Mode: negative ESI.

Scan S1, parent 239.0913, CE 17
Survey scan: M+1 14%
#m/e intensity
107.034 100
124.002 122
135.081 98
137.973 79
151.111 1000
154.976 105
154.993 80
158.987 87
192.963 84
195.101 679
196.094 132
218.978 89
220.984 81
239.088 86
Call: [M-H]- of C12H16O5; best candidate, uncertain: CMPF, CCCc1oc(CCC(=O)O)c(C(=O)O)c1C. Confidence 0.58. Retention 12.3 min.
Fragment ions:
m/z 239.088 precursor
m/z 195.101 C11H15O3-
m/z 151.111 C10H15O-
m/z 135.081 C9H11O-
m/z 107.034 C3H7O4-
Chance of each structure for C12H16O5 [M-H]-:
CMPF, CCCc1oc(CCC(=O)O)c(C(=O)O)c1C (0.58)
not listed (0.42)

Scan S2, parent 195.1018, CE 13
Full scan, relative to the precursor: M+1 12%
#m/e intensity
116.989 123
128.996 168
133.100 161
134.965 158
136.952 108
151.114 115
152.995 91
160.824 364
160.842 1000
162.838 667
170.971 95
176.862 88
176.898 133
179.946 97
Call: Best ion formula, uncertain: C11H15O3-. Possibly formed in the source. Some main peaks are unassigned, so the spectrum may be mixed. Retention 12.4 min.

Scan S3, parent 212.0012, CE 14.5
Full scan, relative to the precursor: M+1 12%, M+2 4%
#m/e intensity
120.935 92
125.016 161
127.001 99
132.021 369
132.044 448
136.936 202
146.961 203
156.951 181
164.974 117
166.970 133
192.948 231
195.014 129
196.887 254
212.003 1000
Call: Mass differences fit SO3 to 132.044. No formula scored well. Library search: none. Retention 12.4 min.

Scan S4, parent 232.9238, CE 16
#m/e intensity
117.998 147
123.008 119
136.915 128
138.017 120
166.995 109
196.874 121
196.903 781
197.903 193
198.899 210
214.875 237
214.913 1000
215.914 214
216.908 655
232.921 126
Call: Likely inorganic or metal-containing ion. Confidence 0.80. Retention 12.4 min.

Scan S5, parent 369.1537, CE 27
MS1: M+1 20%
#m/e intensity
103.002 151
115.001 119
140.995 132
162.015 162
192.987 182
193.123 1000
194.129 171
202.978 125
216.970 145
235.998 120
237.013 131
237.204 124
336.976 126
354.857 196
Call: Best ion formula, uncertain: C18H25O8-. Some main peaks are unassigned, so the spectrum may be mixed. Retention 12.4 min.

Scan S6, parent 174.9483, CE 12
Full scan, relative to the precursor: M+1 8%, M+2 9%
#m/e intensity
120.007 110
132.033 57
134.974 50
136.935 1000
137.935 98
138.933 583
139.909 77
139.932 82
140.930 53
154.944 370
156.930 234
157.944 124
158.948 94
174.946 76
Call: Likely inorganic or metal-containing ion. Confidence 0.80. Retention 15.6 min.

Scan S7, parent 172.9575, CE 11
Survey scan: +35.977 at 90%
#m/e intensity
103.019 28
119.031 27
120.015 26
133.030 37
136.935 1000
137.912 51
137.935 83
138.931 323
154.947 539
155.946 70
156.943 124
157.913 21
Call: Likely inorganic or metal-containing ion. Confidence 0.80. Retention 16.1 min.

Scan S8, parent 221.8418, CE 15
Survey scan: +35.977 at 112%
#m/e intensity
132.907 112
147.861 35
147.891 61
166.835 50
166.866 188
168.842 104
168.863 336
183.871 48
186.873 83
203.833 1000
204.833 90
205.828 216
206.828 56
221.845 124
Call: Likely inorganic or metal-containing ion. Confidence 0.80. Retention 17.6 min.

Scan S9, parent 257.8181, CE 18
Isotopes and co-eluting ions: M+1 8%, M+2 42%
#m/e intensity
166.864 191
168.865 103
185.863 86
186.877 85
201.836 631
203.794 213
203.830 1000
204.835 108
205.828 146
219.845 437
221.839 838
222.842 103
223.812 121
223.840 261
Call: Likely inorganic or metal-containing ion. Confidence 0.80. Retention 18.0 min.

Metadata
Organism: Homo sapiens
Mass spectrometer: Agilent 6550 QTOF
Method: HILIC negative mode
Material: follicular fluid
Clinical group: unexplained infertility
This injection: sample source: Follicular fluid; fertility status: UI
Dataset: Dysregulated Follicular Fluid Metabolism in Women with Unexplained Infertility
